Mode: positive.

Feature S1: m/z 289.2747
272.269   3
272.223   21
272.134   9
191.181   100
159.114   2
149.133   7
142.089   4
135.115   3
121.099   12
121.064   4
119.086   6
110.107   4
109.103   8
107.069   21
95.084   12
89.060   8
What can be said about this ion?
Low-mass fragments fit 107.069 C4H11O3+, 89.060 C4H9O2+. RT = 2.3 min

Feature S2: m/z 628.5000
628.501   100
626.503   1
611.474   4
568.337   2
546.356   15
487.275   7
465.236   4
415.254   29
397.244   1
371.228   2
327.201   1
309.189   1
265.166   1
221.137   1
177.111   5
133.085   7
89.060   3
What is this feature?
Ion C32H70NO10+, likely [M+NH4]+ of C32H66O10; structure open. Likely class: Organooxygen compounds. RT = 2.3 min.
Peak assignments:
  628.501 = C32H70NO10+ precursor
  611.474 = C32H67O10+
  415.254 = C18H39O10+
  371.228 = C16H35O9+
  221.137 = C10H21O5+
  177.111 = C8H17O4+
  133.085 = C6H13O3+
  89.060 = C4H9O2+
Chance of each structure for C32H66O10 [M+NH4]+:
  0.44 CCCCCCCCCCCCCCOCCOCCOCCOCCOCCOCCOCCOCCOCCO
  0.03 CCCCCCCCCCCCC(C)OCCOCCOCCOCCOCCOCCOCCOCCOCCO (in silico)
  0.53 none of these

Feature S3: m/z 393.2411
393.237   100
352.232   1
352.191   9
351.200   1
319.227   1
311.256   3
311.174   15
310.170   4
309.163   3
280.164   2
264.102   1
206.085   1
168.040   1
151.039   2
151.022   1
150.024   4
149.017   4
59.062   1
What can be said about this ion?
Best ion formula, uncertain: C21H38KO4+. This ion alone may not settle the call. RT = 2.3 min

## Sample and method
Species: Mus musculus
Material: plasma
Treatment: control diet
Strain: C57BL/6
Time: 16 weeks of age
Dataset: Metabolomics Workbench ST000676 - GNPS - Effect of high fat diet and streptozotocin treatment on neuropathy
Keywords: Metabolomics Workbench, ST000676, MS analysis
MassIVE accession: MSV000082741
